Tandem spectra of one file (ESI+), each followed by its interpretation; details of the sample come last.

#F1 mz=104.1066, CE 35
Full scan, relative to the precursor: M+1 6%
104.1067 100 C5H14NO+ precursor
60.0806 77 C3H10N+ (loss of C2H4O)
58.0650 30 C3H8N+ (loss of C2H6O)
59.0728 6
Result: Tentatively Choline, C[N+](C)(C)CCO or a related isomer (C5H14NO, [M]+). Likely class: Organonitrogen compounds. Retention time: 5.5 min.
Candidates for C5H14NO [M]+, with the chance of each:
  47% Choline, C[N+](C)(C)CCO
  53% other

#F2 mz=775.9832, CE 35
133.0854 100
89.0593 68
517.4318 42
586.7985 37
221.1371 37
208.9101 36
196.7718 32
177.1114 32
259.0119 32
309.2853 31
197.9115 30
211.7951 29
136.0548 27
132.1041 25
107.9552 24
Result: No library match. No formula scored well. The spectrum may be mixed. Retention time: 5.4 min.

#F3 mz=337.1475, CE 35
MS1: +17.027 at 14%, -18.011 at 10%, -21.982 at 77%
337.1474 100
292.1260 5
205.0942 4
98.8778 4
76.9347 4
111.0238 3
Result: Ion formula C13H22N4NaO5+; adduct and structure open. Another ion of the same compound would help confirm this. Retention time: 5.4 min.

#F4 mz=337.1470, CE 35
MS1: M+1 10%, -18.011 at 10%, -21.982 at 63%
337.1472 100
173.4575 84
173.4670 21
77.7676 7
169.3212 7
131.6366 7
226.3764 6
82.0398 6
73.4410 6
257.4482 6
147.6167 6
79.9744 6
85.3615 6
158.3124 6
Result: Ion formula C13H22N4NaO5+; adduct and structure open. Another ion of the same compound would help confirm this. Some main peaks are unassigned, so the spectrum may be mixed. Retention time: 5.4 min.

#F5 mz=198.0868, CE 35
110.0708 100 C5H8N3+ (loss of C3H4O3)
170.0918 27 C7H12N3O2+ (loss of CO)
91.0538 16 C7H7+
83.0600 7 C4H7N2+
93.0443 6 C5H5N2+
61.0513 4
150.8374 4
93.9368 4
57.0697 3
110.8545 3
Result: Tentatively N-Acetylhistidine, CC(=O)NC(Cc1cnc[nH]1)C(=O)O (C8H11N3O3, [M+H]+). Likely class: Carboxylic acids and derivatives. Retention time: 5.4 min.
Candidates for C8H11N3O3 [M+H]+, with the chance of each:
  50% N-Acetylhistidine, CC(=O)NC(Cc1cnc[nH]1)C(=O)O
  27% methyl (2S)-2-formamido-3-(1H-imidazol-5-yl)propanoate, COC(=O)C(Cc1cnc[nH]1)NC=O
  23% other

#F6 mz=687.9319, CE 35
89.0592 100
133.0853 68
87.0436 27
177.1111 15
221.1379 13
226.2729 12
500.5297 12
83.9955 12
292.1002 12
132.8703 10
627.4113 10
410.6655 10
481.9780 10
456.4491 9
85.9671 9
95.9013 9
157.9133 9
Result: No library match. No formula scored well. The spectrum may be mixed. Retention time: 5.4 min.

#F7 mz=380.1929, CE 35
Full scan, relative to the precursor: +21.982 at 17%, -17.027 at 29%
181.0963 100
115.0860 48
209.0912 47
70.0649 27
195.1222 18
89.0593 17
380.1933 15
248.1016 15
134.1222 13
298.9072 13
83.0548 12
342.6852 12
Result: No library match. No formula scored well. Retention time: 5.3 min.

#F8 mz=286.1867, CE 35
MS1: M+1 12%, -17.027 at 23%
286.1865 100 C12H24N5O3+ precursor
115.0860 51 C5H11N2O+
70.0648 40 C4H8N+
227.1384 35 C11H19N2O3+ (loss of CH5N3)
98.0596 26 C5H8NO+
112.0864 20 C5H10N3+
95.0596 15 C5H7N2+
226.1543 14 C11H20N3O2+ (loss of CH4N2O)
269.1608 11
77.0612 10
96.9134 9
179.1815 9
Result: Tentative composition C12H24N5O3+. A better scan would help confirm this. Retention time: 5.4 min.

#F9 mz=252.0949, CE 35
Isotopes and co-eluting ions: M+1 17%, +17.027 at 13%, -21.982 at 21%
252.0948 100 C9H15N3NaO4+ precursor
84.9907 20 C3HO3+
59.0489 20 C3H7O+
216.2506 18
66.9173 17
Result: Tentative composition C9H15N3NaO4+. Another ion of the same compound would help confirm this. Retention time: 5.4 min.

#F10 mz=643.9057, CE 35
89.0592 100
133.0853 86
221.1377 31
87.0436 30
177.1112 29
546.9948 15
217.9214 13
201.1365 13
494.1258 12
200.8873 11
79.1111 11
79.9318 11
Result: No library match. No formula scored well. The spectrum may be mixed. Retention time: 5.4 min.

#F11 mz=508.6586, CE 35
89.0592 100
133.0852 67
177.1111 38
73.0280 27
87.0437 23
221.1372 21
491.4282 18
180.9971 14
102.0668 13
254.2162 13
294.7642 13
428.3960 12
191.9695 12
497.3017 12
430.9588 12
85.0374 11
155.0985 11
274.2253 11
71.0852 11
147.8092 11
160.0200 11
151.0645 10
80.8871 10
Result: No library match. No formula scored well. The spectrum may be mixed. Retention time: 5.3 min.

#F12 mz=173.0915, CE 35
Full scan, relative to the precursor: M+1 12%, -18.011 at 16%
173.0915 100 C7H13N2O3+ precursor
114.0545 43 C5H8NO2+ (loss of C2H5NO)
83.0600 36 C4H7N2+ (loss of C3H6O3)
113.0704 35 C5H9N2O+ (loss of C2H4O2)
72.0440 26 C3H6NO+
84.0440 19 C4H6NO+ (loss of C3H7NO2)
95.0602 17 C5H7N2+ (loss of C2H6O3)
70.0647 13 C4H8N+
110.9443 12
82.0283 12 C4H4NO+ (loss of C3H9NO2)
77.9687 12
126.0929 11
119.8627 11
85.9022 10
126.0869 10
110.8533 10
67.0706 10
95.9249 9
84.0525 9
82.0807 9
Result: Likely formula C7H12N2O3 ([M+H]+, ion C7H13N2O3+). Retention time: 5.4 min.
Candidates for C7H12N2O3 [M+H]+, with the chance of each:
  12% COC(=O)C1N=C(C)NCC1O (in silico)
  88% other

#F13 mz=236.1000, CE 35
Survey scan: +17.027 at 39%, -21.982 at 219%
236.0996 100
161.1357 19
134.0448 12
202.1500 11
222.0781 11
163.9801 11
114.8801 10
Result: Ion formula C9H15N3NaO3+; adduct and structure open. Another ion of the same compound would help confirm this. Retention time: 5.3 min.

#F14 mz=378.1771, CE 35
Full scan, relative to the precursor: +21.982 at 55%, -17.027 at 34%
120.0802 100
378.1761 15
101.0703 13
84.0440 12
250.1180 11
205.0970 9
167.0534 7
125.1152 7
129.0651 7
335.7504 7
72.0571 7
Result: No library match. No formula scored well. Retention time: 5.4 min.

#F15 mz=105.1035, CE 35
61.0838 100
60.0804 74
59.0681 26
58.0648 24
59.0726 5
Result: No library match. No formula scored well. The spectrum may be mixed. Retention time: 5.5 min.

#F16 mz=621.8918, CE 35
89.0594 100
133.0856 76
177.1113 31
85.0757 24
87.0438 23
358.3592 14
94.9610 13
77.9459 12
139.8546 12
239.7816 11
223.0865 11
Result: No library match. No formula scored well. The spectrum may be mixed. Retention time: 5.3 min.

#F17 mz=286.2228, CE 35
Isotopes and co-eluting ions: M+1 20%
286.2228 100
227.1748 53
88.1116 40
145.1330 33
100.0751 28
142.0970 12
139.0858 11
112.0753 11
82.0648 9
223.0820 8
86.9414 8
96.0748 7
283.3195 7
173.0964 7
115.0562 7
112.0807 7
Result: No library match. No formula scored well. Retention time: 5.5 min.

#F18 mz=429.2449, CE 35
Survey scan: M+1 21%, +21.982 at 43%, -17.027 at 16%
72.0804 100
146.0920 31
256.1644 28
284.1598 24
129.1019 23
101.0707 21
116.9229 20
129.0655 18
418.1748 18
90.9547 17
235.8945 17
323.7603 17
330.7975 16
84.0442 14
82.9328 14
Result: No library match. No formula scored well. Retention time: 5.5 min.

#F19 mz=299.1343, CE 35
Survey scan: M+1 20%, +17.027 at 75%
228.0968 100 C9H14N3O4+ (loss of C3H5NO)
200.1024 88 C8H14N3O3+ (loss of C4H5NO2)
215.1873 52
104.9064 46
Result: Tentative composition C12H19N4O5+. A better scan would help confirm this. Retention time: 5.5 min.
Candidates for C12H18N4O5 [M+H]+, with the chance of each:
  10% CC1NC(=O)CNC(=O)CNC(=O)C2CC(O)CN2C1=O (in silico)
  90% other

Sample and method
Source: Homo sapiens
Mass spectrometer: Obitrap ID-X Tribrid
Clinical group: deceased body donor
Material: tibial bone
Decomposition stage: Skeletonised
Method: HILIC, positive ESI, metabolomics
Time: 834 days post-mortem
Data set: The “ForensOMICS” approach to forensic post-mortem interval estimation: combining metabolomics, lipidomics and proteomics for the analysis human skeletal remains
